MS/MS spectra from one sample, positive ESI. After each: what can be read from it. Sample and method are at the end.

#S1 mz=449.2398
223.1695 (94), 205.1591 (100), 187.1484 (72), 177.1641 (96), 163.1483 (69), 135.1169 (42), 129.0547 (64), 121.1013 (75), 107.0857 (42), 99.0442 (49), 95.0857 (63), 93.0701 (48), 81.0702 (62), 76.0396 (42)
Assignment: Best ion formula, uncertain: C22H33N4O6+. The call may need more than this one scan. RT 3.8 min.
Annotated peaks: 76.0396 = C2H6NO2+; 81.0702 = C6H9+; 93.0701 = C7H9+; 95.0857 = C7H11+; 99.0442 = C5H7O2+; 107.0857 = C8H11+; 121.1013 = C9H13+; 129.0547 = C6H9O3+; 135.1169 = C10H15+; 163.1483 = C12H19+; 177.1641 = C13H21+; 187.1484 = C14H19+; 205.1591 = C14H21O+; 223.1695 = C14H23O2+

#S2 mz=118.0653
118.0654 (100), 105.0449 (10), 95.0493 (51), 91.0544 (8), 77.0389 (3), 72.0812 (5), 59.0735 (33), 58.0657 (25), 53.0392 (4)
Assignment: Composition C8H8N+; not identified further. RT 3.8 min.

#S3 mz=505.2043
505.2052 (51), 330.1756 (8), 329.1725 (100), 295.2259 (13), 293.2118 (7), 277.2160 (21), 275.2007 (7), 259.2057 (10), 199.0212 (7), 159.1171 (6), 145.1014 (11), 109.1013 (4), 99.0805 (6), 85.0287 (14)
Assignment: C24H34NaO10+; most likely C24H34O10 as [M+Na]+. No structure assigned. RT 3.7 min.
Annotated peaks: 85.0287 = C4H5O2+; 99.0805 = C6H11O+; 109.1013 = C8H13+; 145.1014 = C11H13+; 159.1171 = C12H15+; 199.0212 = C6H8NaO6+; 259.2057 = C18H27O+; 275.2007 = C18H27O2+; 277.2160 = C18H29O2+; 293.2118 = C18H29O3+; 329.1725 = C18H26NaO4+; 505.2052 = C24H34NaO10+ (precursor)

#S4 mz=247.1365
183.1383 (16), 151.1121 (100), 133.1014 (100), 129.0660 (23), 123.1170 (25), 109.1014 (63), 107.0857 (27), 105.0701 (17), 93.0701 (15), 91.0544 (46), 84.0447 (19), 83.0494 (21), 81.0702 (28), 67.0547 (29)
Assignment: Best ion formula, uncertain: C12H23O3S+. This ion alone may not settle the call. RT 3.8 min.
Annotated peaks: 67.0547 = C5H7+; 81.0702 = C6H9+; 83.0494 = C5H7O+; 91.0544 = C7H7+; 93.0701 = C7H9+; 105.0701 = C8H9+; 107.0857 = C8H11+; 109.1014 = C8H13+; 123.1170 = C9H15+; 133.1014 = C10H13+; 151.1121 = C10H15O+; 183.1383 = C11H19O2+

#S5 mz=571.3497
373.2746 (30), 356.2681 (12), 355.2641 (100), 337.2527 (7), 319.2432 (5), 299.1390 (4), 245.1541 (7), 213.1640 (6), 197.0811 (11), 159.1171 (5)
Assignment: C30H51O10+; most likely C30H50O10 as [M+H]+. No structure assigned. Some main peaks are unassigned, so the spectrum may be mixed. RT 3.7 min.

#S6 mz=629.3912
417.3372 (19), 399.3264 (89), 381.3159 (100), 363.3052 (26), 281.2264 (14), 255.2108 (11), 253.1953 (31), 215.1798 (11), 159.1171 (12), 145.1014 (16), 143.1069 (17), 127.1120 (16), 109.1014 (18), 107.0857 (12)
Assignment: C33H57O11+; most likely C33H56O11 as [M+H]+. No structure assigned. Likely class: Steroids and steroid derivatives. RT 3.9 min.
Annotated peaks: 107.0857 = C8H11+; 109.1014 = C8H13+; 127.1120 = C8H15O+; 143.1069 = C8H15O2+; 145.1014 = C11H13+; 159.1171 = C12H15+; 215.1798 = C16H23+; 253.1953 = C19H25+; 255.2108 = C19H27+; 281.2264 = C21H29+; 399.3264 = C27H43O2+; 417.3372 = C27H45O3+

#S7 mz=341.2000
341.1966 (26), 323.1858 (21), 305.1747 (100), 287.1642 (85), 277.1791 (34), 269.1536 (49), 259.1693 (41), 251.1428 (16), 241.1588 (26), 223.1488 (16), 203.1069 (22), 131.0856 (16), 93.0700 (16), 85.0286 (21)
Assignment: Small ions: 131.0856 C10H11+, 93.0700 C7H9+, 85.0286 C4H5O2+. RT 3.8 min.

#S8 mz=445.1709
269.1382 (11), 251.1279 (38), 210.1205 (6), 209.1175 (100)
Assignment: C20H29O11+; most likely C20H28O11 as [M+H]+. No structure assigned. RT 3.9 min.
Ranked candidates for C20H28O11 [M+H]+: CCCCCc1oc(CCC(=O)OC2OC(C(=O)O)C(O)C(O)C2O)c(C(=O)O)c1C (in silico) 11%; other 89%
Annotated peaks: 209.1175 = C12H17O3+; 251.1279 = C14H19O4+; 269.1382 = C14H21O5+

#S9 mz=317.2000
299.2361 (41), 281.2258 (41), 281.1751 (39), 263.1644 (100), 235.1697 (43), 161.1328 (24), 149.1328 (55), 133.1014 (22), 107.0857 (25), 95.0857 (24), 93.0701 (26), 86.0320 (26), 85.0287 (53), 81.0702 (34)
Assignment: Small ions: 161.1328 C12H17+, 149.1328 C11H17+, 133.1014 C10H13+, 107.0857 C8H11+, 95.0857 C7H11+, 93.0701 C7H9+, 85.0287 C4H5O2+, 81.0702 C6H9+. RT 3.7 min.

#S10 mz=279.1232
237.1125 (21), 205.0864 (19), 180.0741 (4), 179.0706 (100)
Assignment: Best ion formula, uncertain: C15H19O5+. A better scan would help confirm this. RT 3.7 min.
Annotated peaks: 179.0706 = C10H11O3+; 205.0864 = C12H13O3+; 237.1125 = C13H17O4+

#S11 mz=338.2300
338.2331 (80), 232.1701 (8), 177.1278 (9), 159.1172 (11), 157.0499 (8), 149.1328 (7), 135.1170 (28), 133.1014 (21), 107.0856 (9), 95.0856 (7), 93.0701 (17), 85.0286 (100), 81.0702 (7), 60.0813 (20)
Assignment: Small ions: 135.1170 C10H15+, 133.1014 C10H13+, 107.0856 C8H11+, 95.0856 C7H11+, 93.0701 C7H9+, 85.0286 C4H5O2+, 81.0702 C6H9+, 60.0813 C3H10N+. RT 3.9 min.

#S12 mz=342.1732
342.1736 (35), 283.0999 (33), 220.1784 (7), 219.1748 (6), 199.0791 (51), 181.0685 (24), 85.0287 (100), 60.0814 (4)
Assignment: Best ion formula, uncertain: C17H28NO4S+. A better scan would help confirm this. RT 3.8 min.
Annotated peaks: 60.0814 = C3H10N+; 85.0287 = C4H5O2+; 181.0685 = C10H13OS+; 199.0791 = C10H15O2S+; 219.1748 = C15H23O+; 283.0999 = C14H19O4S+; 342.1736 = C17H28NO4S+ (precursor)

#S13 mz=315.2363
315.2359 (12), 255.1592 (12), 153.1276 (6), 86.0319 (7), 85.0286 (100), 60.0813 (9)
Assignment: Composition C17H32NO4+; not identified further. The selected precursor is its M+1 isotope peak. RT 3.7 min.

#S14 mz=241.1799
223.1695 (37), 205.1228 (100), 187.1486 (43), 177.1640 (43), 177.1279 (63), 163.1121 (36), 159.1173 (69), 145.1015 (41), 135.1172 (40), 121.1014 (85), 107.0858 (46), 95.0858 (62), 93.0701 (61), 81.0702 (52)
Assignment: C14H25O3+; most likely C14H24O3 as [M+H]+. No structure assigned. RT 3.7 min.
Annotated peaks: 81.0702 = C6H9+; 93.0701 = C7H9+; 95.0858 = C7H11+; 107.0858 = C8H11+; 121.1014 = C9H13+; 135.1172 = C10H15+; 145.1015 = C11H13+; 159.1173 = C12H15+; 163.1121 = C11H15O+; 177.1279 = C12H17O+; 177.1640 = C13H21+; 187.1486 = C14H19+; 223.1695 = C14H23O2+

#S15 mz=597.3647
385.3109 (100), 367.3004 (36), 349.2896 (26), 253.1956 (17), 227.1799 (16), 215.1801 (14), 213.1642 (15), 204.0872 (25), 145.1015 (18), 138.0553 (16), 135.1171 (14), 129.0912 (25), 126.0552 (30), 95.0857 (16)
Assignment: Best ion formula, uncertain: C32H53O10+. RT 3.8 min.
Annotated peaks: 95.0857 = C7H11+; 129.0912 = C7H13O2+; 135.1171 = C10H15+; 145.1015 = C11H13+; 213.1642 = C16H21+; 215.1801 = C16H23+; 227.1799 = C17H23+; 253.1956 = C19H25+; 367.3004 = C26H39O+; 385.3109 = C26H41O2+

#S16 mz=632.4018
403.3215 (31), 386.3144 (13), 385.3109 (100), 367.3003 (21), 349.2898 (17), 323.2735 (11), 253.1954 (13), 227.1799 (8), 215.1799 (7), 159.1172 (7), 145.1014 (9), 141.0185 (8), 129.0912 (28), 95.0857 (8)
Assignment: C32H58NO11+; most likely C32H54O11 as [M+NH4]+. No structure assigned. RT 3.8 min.

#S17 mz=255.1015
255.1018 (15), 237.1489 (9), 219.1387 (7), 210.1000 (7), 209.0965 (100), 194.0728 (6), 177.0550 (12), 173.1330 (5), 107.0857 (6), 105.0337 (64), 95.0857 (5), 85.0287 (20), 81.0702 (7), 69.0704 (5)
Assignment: Likely Ketoprofen, CC(C(=O)O)c1cccc(C(=O)c2ccccc2)c1 (C16H14O3, [M+H]+). Likely class: Benzene and substituted derivatives. RT 3.7 min.
Ranked candidates for C16H14O3 [M+H]+: Ketoprofen, CC(C(=O)O)c1cccc(C(=O)c2ccccc2)c1 70%; other 30%
Annotated peaks: 69.0704 = C5H9+; 81.0702 = C6H9+; 85.0287 = C4H5O2+; 105.0337 = C7H5O+ benzoyl; 107.0857 = C8H11+; 177.0550 = C10H9O3+ (piece *C(=O)c1cccc(C(C)C(=O)O)c1); 209.0965 = C15H13O+; 255.1018 = C16H15O3+ (precursor)

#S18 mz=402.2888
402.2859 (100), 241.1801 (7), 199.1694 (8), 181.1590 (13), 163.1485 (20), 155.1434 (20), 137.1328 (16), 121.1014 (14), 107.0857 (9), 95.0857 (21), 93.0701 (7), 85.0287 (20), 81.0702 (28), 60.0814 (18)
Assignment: Small ions: 163.1485 C12H19+, 155.1434 C10H19O+, 137.1328 C10H17+, 121.1014 C9H13+, 107.0857 C8H11+, 95.0857 C7H11+, 93.0701 C7H9+, 85.0287 C4H5O2+, 81.0702 C6H9+, 60.0814 C3H10N+. RT 3.7 min.

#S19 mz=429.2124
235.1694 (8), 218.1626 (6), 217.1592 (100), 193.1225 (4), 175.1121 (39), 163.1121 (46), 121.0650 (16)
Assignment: C21H33O9+; most likely C21H32O9 as [M+H]+. No structure assigned. RT 3.6 min.
Annotated peaks: 121.0650 = C8H9O+; 163.1121 = C11H15O+; 175.1121 = C12H15O+; 193.1225 = C12H17O2+; 217.1592 = C15H21O+; 235.1694 = C15H23O2+

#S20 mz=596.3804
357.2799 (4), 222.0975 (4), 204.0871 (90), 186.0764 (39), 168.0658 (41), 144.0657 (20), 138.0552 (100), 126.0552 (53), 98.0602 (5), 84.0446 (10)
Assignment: Tentatively CC(=O)NC1C(OC2CC3C4CCC(C(C)CCC(=O)O)C4(C)CCC3C3(C)CCC(O)CC23)OC(CO)C(O)C1O or a related isomer (C32H53NO9, [M+H]+). Likely class: Steroids and steroid derivatives. RT 3.7 min.
Ranked candidates for C32H53NO9 [M+H]+: CC(=O)NC1C(OC2CC3C4CCC(C(C)CCC(=O)O)C4(C)CCC3C3(C)CCC(O)CC23)OC(CO)C(O)C1O 11%; CC(=O)NC1C(OC2CCC3(C)C(C2)CC(O)C2C3CCC3(C)C(C(C)CCC(=O)O)CCC23)OC(CO)C(O)C1O 8%; CC(=O)NC1C(OC2CC3CC(O)CCC3(C)C3CCC4(C)C(C(C)CCC(=O)O)CCC4C23)OC(CO)C(O)C1O 5%; CC(=O)NC1C(OC2CCC3(C)C(CCC4C3CC(O)C3(C)C(C(C)CCC(=O)O)CCC43)C2)OC(CO)C(O)C1O 5%; CC(=O)NC1C(OC2CCC3(C)C(C2)C(O)CC2C4CCC(C(C)CCC(=O)O)C4(C)CCC23)OC(CO)C(O)C1O 4%; other 67%
Annotated peaks: 84.0446 = C4H6NO+; 98.0602 = C5H8NO+; 126.0552 = C6H8NO2+; 138.0552 = C7H8NO2+; 144.0657 = C6H10NO3+; 168.0658 = C8H10NO3+; 186.0764 = C8H12NO4+; 204.0871 = C8H14NO5+; 222.0975 = C8H16NO6+; 357.2799 = C24H37O2+

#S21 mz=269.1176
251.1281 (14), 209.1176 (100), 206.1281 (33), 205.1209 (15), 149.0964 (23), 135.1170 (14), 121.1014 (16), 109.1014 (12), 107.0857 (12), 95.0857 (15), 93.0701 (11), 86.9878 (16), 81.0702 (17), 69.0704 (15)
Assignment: Best ion formula, uncertain: C17H17O3+. A better scan would help confirm this. RT 3.8 min.

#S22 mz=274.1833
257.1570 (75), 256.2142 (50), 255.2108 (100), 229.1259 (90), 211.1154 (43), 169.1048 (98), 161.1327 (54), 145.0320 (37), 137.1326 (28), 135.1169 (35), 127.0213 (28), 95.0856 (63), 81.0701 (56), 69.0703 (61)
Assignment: Composition C14H28NO2S+; not identified further. RT 3.9 min.
Annotated peaks: 69.0703 = C5H9+; 81.0701 = C6H9+; 95.0856 = C7H11+; 127.0213 = C6H7OS+; 135.1169 = C10H15+; 137.1326 = C10H17+; 145.0320 = C6H9O2S+; 161.1327 = C12H17+; 169.1048 = C10H17S+; 211.1154 = C12H19OS+; 229.1259 = C12H21O2S+; 257.1570 = C14H25O2S+

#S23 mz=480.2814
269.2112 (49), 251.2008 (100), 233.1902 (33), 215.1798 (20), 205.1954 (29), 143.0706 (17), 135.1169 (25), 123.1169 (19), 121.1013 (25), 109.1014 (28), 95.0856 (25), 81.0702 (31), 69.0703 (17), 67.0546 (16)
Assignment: C22H42NO10+; most likely C22H38O10 as [M+NH4]+. No structure assigned. RT 3.8 min.
Annotated peaks: 67.0546 = C5H7+; 69.0703 = C5H9+; 81.0702 = C6H9+; 95.0856 = C7H11+; 109.1014 = C8H13+; 121.1013 = C9H13+; 123.1169 = C9H15+; 135.1169 = C10H15+; 143.0706 = C7H11O3+; 205.1954 = C15H25+; 215.1798 = C16H23+; 233.1902 = C16H25O+; 251.2008 = C16H27O2+; 269.2112 = C16H29O3+

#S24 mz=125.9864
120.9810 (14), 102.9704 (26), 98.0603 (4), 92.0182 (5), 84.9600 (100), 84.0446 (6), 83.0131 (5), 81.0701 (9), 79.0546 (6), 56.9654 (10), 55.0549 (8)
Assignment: Reads as calcium adduct ion (CaC3H4NO2+). RT 3.7 min.

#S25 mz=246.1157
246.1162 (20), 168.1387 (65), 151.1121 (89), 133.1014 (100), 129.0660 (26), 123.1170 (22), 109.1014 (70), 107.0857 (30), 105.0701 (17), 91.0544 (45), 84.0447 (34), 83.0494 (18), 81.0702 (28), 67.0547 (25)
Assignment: Formula candidates: C11H20NO3S+ 0.73. Top candidate: [M+H]+ of C11H19NO3S. If C11H20NO3S+: fragments: 168.1387 C10H18NO+, 151.1121 C10H15O+, 133.1014 C10H13+, 123.1170 C9H15+, 109.1014 C8H13+, 107.0857 C8H11+, 105.0701 C8H9+, 91.0544 C7H7+, 84.0447 C4H6NO+, 83.0494 C5H7O+, 81.0702 C6H9+, 67.0547 C5H7+. RT 3.7 min.

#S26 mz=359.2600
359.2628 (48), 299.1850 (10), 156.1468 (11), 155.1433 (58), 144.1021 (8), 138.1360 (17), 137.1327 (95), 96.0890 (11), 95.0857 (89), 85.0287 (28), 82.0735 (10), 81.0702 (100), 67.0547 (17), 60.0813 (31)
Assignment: Best ion formula, uncertain: C23H35O3+. A better scan would help confirm this. RT 3.7 min.
Ranked candidates for C23H38O5 [M+H-2H2O]+: Norcholic acid, CC(CC(=O)O)C1CCC2C3C(O)CC4CC(O)CCC4(C)C3CC(O)C12C 35%; Noravicholic acid, CC(CC(=O)O)C1C(O)CC2C3C(O)CC4CC(O)CCC4(C)C3CCC21C 9%; other 56%
Annotated peaks: 67.0547 = C5H7+; 81.0702 = C6H9+; 85.0287 = C4H5O2+; 95.0857 = C7H11+; 137.1327 = C10H17+; 155.1433 = C10H19O+; 359.2628 = C23H35O3+ (precursor)

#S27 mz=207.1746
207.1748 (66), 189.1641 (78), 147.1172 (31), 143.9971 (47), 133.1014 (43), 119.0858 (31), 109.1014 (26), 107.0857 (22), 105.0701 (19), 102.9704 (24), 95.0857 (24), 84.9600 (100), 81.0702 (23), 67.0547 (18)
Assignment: Composition C14H23O+; not identified further. Possibly formed in the source. RT 3.8 min.
Annotated peaks: 67.0547 = C5H7+; 81.0702 = C6H9+; 95.0857 = C7H11+; 105.0701 = C8H9+; 107.0857 = C8H11+; 109.1014 = C8H13+; 119.0858 = C9H11+; 133.1014 = C10H13+; 147.1172 = C11H15+; 189.1641 = C14H21+; 207.1748 = C14H23O+ (precursor)

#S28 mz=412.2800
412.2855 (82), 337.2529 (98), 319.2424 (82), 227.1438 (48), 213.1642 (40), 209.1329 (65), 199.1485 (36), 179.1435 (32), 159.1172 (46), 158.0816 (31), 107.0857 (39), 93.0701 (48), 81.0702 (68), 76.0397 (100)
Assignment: Small ions: 159.1172 C12H15+, 158.0816 C7H12NO3+, 107.0857 C8H11+, 93.0701 C7H9+, 81.0702 C6H9+, 76.0397 C2H6NO2+. RT 3.7 min.

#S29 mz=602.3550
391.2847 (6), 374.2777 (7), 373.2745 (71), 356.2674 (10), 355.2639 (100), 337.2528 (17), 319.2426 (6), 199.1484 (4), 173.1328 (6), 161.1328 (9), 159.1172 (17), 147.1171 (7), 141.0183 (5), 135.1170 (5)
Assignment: Composition C30H52NO11+; not identified further. RT 3.7 min.

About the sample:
Organism or sample type: Homo sapiens
Mass spectrometer: Q Exactive
Preparation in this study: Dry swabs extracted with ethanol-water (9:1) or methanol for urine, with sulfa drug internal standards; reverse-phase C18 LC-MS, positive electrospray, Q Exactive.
Sample metadata: material: urine; method: C18 positive ESI, Q Exactive; clinical group: healthy; extract: methanol
Dataset: Amerindians UrbanizationGradient
